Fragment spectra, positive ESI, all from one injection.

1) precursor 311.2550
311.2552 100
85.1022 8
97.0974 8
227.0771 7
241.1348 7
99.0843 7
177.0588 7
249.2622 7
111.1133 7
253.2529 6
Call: Best ion formula, uncertain: C17H36NaO3+. This ion alone may not settle the call. Retention time: 431 s.

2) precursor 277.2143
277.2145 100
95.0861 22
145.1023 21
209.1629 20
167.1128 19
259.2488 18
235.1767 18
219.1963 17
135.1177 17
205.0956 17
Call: Ion formula C16H30NaO2+; adduct and structure open. This ion alone may not settle the call. Retention time: 442 s.

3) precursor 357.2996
265.2540 100 C18H33O+ (C3H8O3 lost)
339.2862 63 C21H39O3+ (H2O lost)
247.2430 48 C18H31+ (C3H10O4 lost)
283.2639 44 C18H35O2+ (C3H6O2 lost)
109.1037 35
357.3006 33 C21H41O4+ (precursor)
355.2575 30
137.1351 21
181.1606 19 C12H21O+ (C9H20O3 lost)
340.2933 19
Call: A weak lead: MG 18:1, C21H40O4, [M+H]+. (p = 0.57). Retention time: 449 s.

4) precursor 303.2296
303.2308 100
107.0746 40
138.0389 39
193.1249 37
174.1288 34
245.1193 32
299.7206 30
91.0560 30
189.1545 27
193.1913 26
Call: Ion formula C18H32NaO2+; adduct and structure open. This ion alone may not settle the call. Much of the strong signal is not assigned to this ion. Retention time: 451 s.

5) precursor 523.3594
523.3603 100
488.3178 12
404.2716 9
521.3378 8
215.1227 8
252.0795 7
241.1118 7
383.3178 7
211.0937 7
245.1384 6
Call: Ion formula C28H52NaO7+; adduct and structure open. This ion alone may not settle the call. Retention time: 482 s.

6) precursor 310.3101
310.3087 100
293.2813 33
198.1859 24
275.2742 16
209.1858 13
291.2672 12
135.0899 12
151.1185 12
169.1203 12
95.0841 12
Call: Best ion formula, uncertain: C20H40NO+. Retention time: 487 s.

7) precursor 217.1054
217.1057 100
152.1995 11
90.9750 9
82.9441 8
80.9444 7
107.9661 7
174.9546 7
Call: Reads as inorganic or metal-containing ion. This scan alone may not settle the call. (p = 0.69). Retention time: 531 s.

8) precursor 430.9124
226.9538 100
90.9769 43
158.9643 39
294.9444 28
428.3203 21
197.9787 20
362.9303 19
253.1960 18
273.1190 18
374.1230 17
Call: Reads as inorganic or metal-containing ion. This scan alone may not settle the call. (p = 0.74). Retention time: 534 s.

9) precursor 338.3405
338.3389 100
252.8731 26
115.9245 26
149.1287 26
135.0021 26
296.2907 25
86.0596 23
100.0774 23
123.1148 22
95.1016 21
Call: Best ion formula, uncertain: C22H44NO+. This scan alone may not settle the call. Much of the strong signal is not assigned to this ion. Retention time: 559 s.

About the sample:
Source: Homo sapiens
Acquired on: maXis
Extract: ethanol-water (1:1)
Material: hand skin swab
Method: maXis Impact, ESI positive
Time: 4 months after first collection (Time2)
Study: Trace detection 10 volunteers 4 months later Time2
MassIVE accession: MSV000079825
